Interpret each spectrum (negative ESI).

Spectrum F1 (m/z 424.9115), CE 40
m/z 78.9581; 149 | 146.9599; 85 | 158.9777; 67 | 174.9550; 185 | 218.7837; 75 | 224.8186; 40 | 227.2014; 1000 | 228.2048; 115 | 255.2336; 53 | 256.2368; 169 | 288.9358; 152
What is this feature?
Reads as inorganic or metal-containing ion. This scan alone may not settle the call. (p = 0.78) The spectrum may be mixed. Retention 680 s.

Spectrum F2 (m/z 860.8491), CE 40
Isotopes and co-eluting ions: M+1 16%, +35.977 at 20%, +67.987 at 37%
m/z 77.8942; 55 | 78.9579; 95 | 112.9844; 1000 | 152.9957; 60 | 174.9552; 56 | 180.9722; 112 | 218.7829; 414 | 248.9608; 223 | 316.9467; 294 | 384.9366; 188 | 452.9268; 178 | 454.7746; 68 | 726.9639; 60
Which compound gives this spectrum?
Reads as salt cluster ion (C13H9O22F6Na10-). (p = 0.63). Retention 680 s.

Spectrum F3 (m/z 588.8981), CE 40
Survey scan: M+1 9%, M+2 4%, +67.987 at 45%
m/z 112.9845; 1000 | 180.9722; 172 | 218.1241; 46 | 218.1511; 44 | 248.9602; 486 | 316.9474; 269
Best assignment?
Reads as inorganic or metal-containing ion. (p = 0.80). Retention 680 s.

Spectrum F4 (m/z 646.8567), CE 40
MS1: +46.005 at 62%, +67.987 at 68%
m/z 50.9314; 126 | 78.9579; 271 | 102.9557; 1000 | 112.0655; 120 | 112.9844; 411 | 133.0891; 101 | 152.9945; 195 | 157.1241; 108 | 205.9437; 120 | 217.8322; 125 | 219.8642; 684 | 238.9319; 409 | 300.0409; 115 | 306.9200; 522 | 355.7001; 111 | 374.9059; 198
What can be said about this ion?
Reads as inorganic or metal-containing ion. (p = 0.80). Retention 679 s.

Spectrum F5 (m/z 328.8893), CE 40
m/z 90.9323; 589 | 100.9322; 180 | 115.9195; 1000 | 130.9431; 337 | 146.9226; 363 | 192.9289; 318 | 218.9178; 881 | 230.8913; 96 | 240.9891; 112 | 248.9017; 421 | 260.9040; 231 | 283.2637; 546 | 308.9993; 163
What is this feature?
Reads as inorganic or metal-containing ion. (p = 0.80) The spectrum may be mixed. Retention 679 s.

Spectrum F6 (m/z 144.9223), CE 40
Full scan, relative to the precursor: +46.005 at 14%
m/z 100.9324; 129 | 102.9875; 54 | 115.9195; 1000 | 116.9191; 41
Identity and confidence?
Reads as inorganic or metal-containing ion. (p = 0.80). Retention 679 s.

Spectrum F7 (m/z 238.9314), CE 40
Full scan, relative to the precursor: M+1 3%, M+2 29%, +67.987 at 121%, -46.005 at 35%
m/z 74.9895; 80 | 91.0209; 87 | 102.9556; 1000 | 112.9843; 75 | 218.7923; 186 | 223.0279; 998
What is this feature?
Reads as salt cluster ion (C3H3O6ClNa3-). (p = 0.93). Retention 680 s.

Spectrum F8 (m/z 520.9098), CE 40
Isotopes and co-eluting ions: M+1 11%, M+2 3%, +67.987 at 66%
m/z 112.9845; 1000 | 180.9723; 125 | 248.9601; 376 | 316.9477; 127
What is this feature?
Reads as inorganic or metal-containing ion. (p = 0.80). Retention 679 s.

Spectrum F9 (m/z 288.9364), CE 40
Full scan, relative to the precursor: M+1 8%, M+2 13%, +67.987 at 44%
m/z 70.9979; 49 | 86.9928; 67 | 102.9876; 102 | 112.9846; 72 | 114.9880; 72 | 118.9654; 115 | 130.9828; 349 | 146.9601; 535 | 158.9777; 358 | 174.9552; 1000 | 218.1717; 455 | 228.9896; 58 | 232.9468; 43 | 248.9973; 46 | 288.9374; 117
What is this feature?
Reads as inorganic or metal-containing ion. (p = 0.80). Retention 679 s.

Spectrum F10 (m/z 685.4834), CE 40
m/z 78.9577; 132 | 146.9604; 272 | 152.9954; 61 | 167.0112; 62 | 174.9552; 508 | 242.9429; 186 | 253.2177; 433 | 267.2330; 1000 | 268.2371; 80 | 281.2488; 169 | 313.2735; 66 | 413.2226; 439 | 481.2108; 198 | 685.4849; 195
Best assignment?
The ion is C38H70O8P-. The spectrum may be mixed. Retention 680 s.

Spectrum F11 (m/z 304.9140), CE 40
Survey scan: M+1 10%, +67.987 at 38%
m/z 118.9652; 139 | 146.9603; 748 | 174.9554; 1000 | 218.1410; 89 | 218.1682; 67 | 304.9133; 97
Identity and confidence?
Reads as inorganic or metal-containing ion. (p = 0.80). Retention 680 s.

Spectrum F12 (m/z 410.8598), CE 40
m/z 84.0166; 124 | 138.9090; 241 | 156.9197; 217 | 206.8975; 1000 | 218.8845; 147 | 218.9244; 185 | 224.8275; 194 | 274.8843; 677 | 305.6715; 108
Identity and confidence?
Reads as inorganic or metal-containing ion. (p = 0.80) The spectrum may be mixed. Retention 679 s.

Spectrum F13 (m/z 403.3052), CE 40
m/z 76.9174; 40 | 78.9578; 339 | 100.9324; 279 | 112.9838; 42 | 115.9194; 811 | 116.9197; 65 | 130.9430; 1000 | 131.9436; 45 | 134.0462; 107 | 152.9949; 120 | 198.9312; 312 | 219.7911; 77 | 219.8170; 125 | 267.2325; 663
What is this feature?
Ion formula probably C22H43O6-. Some main peaks are unassigned, so the spectrum may be mixed. The spectrum may be mixed. Retention 678 s.

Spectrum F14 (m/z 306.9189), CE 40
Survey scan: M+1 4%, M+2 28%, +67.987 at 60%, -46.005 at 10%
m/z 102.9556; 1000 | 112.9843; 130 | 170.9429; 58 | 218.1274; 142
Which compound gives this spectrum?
Reads as inorganic or metal-containing ion. (p = 0.80). Retention 679 s.

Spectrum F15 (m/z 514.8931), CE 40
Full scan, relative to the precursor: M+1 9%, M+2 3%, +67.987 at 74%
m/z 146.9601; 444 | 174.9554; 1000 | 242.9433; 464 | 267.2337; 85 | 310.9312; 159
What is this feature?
Reads as inorganic or metal-containing ion. (p = 0.80). Retention 680 s.

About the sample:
Species: Edwardsiella tarda
Mass spectrometer: Agilent 6470A
Run details: medium: M9 minimal medium; material: Bacterial cells; strain: ATCC 15947; time: 5 h; treatment: exogenous L-arginine; sample source: Wild-type
Dataset: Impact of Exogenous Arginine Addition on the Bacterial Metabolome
